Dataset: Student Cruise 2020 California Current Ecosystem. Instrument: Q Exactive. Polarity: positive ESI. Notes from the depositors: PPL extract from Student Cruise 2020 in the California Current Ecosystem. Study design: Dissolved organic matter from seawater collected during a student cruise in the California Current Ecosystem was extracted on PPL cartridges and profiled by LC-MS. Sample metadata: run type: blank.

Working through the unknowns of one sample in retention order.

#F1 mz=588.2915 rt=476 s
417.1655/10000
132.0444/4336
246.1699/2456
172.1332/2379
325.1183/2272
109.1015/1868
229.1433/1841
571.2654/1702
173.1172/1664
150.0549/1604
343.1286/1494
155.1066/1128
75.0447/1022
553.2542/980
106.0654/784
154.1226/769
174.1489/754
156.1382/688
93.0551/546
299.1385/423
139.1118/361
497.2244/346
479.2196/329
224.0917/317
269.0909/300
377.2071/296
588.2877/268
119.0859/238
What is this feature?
Small ions: 173.1172 C9H17O3+, 172.1332 C9H18NO2+, 150.0549 C8H8NO2+, 132.0444 C8H6NO+, 109.1015 C8H13+. No confident formula. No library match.

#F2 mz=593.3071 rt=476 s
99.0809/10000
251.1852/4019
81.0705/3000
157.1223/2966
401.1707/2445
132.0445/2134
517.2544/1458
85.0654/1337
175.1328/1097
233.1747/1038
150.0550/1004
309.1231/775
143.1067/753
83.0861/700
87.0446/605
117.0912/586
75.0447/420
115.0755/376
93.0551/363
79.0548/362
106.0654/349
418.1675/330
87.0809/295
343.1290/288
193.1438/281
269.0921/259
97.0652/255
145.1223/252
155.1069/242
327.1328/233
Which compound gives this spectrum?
Fragments: 251.1852 C12H27O5+, 99.0809 C6H11O+, 81.0705 C6H9+. Likely formula C30H44N2O10 ([M+H]+, ion C30H45N2O10+). Estimated probability 0.89.

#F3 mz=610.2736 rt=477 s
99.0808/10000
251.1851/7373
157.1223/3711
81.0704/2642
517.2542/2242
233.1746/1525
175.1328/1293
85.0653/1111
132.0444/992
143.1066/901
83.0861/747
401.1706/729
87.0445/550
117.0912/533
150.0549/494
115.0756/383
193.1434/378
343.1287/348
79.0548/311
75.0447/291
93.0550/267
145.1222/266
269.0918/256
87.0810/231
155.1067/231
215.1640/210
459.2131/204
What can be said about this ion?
Small ions: 157.1223 C9H17O2+, 132.0444 C8H6NO+, 99.0808 C6H11O+, 85.0653 C5H9O+, 81.0704 C6H9+. No confident formula. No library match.

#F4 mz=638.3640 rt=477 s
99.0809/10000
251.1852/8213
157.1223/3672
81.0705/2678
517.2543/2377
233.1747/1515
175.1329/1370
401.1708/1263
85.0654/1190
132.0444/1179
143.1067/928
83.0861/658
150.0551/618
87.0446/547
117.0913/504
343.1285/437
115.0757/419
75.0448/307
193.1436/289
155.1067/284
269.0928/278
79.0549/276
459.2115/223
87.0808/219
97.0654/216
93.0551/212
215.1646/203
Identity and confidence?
Best ion formula, uncertain: C35H53NNaO8+. This ion alone may not settle the call. Estimated probability 0.59.

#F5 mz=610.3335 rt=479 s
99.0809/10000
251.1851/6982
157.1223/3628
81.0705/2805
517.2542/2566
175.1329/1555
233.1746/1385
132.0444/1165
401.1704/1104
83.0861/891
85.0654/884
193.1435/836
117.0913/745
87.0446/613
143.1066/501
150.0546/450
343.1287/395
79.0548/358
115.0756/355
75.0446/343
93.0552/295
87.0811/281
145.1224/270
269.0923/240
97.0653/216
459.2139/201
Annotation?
Likely formula C30H44N2O10 ([M+NH4]+, ion C30H48N3O10+). Estimated probability 0.81.

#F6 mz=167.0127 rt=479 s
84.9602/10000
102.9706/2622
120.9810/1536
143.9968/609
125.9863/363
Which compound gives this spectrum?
Reads as inorganic or metal-containing ion. Estimated probability 0.80.

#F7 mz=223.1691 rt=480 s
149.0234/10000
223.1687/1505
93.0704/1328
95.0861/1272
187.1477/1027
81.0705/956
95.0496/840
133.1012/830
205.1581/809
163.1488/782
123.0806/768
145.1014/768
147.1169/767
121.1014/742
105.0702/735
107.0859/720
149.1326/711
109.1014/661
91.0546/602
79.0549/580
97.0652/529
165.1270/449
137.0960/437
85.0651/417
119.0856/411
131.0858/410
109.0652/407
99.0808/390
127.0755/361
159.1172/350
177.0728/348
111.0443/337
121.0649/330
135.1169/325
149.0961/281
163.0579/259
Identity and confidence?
Precursor loses 2 H2O to 187.1477. Assigned ions: 187.1477 C14H19+, 95.0861 C7H11+, 93.0704 C7H9+, 81.0705 C6H9+. Composition C14H23O2+; not identified further. Some main peaks are unassigned, so the spectrum may be mixed.

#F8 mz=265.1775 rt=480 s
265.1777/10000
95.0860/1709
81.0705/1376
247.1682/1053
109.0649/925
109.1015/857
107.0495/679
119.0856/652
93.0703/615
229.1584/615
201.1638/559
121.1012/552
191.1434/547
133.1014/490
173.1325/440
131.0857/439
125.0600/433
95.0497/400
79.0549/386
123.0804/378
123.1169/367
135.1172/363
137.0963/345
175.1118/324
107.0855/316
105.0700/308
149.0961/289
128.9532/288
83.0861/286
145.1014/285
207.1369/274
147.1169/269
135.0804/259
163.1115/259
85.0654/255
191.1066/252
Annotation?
Precursor loses H2O to 247.1682. Small ions: 123.1169 C9H15+, 109.1015 C8H13+, 95.0860 C7H11+, 83.0861 C6H11+, 81.0705 C6H9+. Candidate ion formulas, none certain: C14H26NaO3+ 0.26. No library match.
